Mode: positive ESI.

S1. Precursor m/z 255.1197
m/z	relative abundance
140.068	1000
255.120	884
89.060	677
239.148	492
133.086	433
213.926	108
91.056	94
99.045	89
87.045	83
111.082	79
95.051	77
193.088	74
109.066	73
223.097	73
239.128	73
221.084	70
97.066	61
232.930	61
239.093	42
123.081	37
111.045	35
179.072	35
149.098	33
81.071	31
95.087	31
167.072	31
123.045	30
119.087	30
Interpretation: Best ion formula, uncertain: C11H20NaO5+. The call may need more than this one scan. tR 73 s.

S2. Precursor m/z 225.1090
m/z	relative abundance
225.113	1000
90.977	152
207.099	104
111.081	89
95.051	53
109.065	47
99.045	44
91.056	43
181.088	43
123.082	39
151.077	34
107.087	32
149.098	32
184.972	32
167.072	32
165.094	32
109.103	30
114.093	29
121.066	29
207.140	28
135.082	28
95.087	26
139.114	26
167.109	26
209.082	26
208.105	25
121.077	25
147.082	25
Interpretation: Losses from the precursor: H2O to 207.099. By mass alone: 111.081 C7H11O+, 99.045 C5H7O2+. tR 74 s.

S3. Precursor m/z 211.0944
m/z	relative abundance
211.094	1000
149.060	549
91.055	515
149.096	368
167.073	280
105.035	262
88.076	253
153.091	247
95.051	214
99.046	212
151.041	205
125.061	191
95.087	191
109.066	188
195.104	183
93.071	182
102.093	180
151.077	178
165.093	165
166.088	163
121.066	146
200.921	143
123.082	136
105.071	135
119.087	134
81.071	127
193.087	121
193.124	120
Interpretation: Best ion formula, uncertain: C9H16NaO4+. The call may need more than this one scan. tR 74 s.

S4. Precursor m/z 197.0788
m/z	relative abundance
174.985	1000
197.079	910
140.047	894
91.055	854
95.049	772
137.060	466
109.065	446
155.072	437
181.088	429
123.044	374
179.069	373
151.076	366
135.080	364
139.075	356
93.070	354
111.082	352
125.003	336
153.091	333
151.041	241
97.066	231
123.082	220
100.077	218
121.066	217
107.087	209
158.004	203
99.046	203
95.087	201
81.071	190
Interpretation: Best ion formula, uncertain: C8H14NaO4+. tR 75 s.

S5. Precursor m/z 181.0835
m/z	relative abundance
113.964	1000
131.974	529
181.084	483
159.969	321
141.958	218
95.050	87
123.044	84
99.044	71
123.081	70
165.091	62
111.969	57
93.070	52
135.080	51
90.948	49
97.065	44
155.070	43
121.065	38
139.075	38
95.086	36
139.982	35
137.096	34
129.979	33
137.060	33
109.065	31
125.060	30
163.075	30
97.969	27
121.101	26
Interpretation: The ion is C8H14NaO3+. This ion alone may not settle the call. Some main peaks are unassigned, so the spectrum may be mixed. tR 76 s.

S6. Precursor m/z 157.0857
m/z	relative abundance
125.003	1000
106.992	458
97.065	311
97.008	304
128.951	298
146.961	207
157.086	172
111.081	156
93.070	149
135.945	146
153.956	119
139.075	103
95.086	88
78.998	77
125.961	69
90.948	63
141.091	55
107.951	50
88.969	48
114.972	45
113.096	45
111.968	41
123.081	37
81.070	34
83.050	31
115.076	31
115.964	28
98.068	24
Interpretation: Best ion formula, uncertain: C8H13O3+. Some main peaks are unassigned, so the spectrum may be mixed. tR 77 s.

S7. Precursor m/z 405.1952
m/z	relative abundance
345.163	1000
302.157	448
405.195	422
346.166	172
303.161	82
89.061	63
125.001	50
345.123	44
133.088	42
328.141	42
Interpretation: Tentative formulas, best first: C20H29N4O3S+ 0.15. tR 77 s.

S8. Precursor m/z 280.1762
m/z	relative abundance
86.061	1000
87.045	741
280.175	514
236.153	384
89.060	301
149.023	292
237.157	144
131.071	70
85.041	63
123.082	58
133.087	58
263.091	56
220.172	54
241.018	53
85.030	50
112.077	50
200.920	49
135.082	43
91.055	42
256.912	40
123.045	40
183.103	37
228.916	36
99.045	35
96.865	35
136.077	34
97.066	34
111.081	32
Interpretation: By mass alone: 89.060 C4H9O2+, 87.045 C4H7O2+, 86.061 C4H8NO+. Commonly read as 89.060 (polyethylene glycol unit), though other structures fit. tR 77 s.

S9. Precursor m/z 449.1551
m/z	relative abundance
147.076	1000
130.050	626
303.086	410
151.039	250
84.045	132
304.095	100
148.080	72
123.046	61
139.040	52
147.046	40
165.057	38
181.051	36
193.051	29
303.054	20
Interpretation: C21H25N2O9+; most likely C21H24N2O9 as [M+H]+. No structure assigned. tR 78 s.
Possible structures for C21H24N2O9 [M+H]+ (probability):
  NC(=O)CCC(NCc1c(O)cc(O)c2c1OC(c1ccc(O)c(O)c1)C(O)C2)C(=O)O (in silico), p=0.15
  not listed, p=0.85
Peak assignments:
  84.045: C4H6NO+
  130.050: C5H8NO3+
  147.076: C5H11N2O3+
  151.039: C8H7O3+
  303.086: C16H15O6+

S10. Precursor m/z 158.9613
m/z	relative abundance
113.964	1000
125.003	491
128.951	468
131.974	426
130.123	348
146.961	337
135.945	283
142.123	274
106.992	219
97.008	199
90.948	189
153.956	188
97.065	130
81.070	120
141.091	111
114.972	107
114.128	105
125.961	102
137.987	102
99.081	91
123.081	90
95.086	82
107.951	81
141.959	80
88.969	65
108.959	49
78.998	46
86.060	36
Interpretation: Likely inorganic or metal-containing ion. tR 80 s.

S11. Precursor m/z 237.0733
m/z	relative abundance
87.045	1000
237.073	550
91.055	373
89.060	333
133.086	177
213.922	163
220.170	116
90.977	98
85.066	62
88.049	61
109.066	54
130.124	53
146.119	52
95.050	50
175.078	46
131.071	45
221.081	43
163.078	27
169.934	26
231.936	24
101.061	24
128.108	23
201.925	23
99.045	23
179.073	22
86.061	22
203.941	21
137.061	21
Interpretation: C10H14NaO5+; most likely C10H14O5 as [M+Na]+. No structure assigned. A better scan would help confirm this. tR 80 s.
Peak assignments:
  87.045: C4H7O2+
  89.060: C4H9O2+
  91.055: C7H7+
  133.086: C6H13O3+
  237.073: C10H14NaO5+ precursor

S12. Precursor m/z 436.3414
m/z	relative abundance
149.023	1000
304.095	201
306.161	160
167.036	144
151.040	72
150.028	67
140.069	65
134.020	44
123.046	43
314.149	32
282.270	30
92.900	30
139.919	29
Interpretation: The ion is C26H46NO4+. A better scan would help confirm this. tR 80 s.
Possible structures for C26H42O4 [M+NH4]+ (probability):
  Dinonyl phthalate, CCCCCCCCCOC(=O)c1ccccc1C(=O)OCCCCCCCCC, p=0.13
  2-octadecoxycarbonylbenzoic acid, CCCCCCCCCCCCCCCCCCOC(=O)c1ccccc1C(=O)O, p=0.06
  2-(16-methylheptadecan-7-yloxycarbonyl)benzoic acid, CCCCCCC(CCCCCCCCC(C)C)OC(=O)c1ccccc1C(=O)O, p=0.05
  2-(2-methylheptadecan-4-yloxycarbonyl)benzoic acid, CCCCCCCCCCCCCC(CC(C)C)OC(=O)c1ccccc1C(=O)O, p=0.04
  Octyl decyl phthalate, CCCCCCCCCCOC(=O)c1ccccc1C(=O)OCCCCCCCC, p=0.03
  not listed, p=0.69
Peak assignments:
  149.023: C8H5O3+

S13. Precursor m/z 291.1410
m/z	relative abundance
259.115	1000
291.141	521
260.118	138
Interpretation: Best ion formula, uncertain: C11H24NaO7+. This ion alone may not settle the call. tR 81 s.
Peak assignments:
  259.115: C10H20NaO6+ loss of CH4O
  291.141: C11H24NaO7+ precursor

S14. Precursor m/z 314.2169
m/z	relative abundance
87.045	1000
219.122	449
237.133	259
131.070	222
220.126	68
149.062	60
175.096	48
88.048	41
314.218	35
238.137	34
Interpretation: Best ion formula, uncertain: C13H32NO7+. This ion alone may not settle the call. tR 82 s.
Peak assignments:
  87.045: C4H7O2+
  131.070: C6H11O3+
  219.122: C10H19O5+ loss of C3H13NO2
  237.133: C10H21O6+ loss of C3H11NO
  314.218: C13H32NO7+ precursor

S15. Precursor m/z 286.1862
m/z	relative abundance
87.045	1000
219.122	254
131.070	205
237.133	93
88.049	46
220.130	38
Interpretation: C11H28NO7+; most likely C11H24O7 as [M+NH4]+. No structure assigned. tR 82 s.
Possible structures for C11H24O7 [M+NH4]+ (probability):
  COC(O)COCCOCCOCCOCCO, p=0.15
  not listed, p=0.85
Peak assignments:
  87.045: C4H7O2+
  131.070: C6H11O3+
  219.122: C10H19O5+ loss of CH9NO2
  237.133: C10H21O6+ loss of CH7NO

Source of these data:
Listed for the study as a whole: Homo sapiens, environmental samples
MS platform: Orbitrap (Q-Exactive)
Study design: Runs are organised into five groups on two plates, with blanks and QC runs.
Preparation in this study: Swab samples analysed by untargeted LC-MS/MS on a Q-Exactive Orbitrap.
Sample: material: swab
